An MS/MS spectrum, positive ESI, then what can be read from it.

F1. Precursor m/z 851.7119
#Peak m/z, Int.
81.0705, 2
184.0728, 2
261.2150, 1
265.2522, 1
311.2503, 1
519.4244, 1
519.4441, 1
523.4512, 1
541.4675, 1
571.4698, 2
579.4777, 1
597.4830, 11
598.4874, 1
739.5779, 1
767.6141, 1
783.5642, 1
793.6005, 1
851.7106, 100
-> Best ion formula, uncertain: C55H95O6+.

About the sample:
Species: Homo sapiens
MS platform: 6545 Q-TOF LC/MS
Project: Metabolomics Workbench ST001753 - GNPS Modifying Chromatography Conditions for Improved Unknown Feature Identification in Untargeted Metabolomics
Keywords: GNPS
Accession: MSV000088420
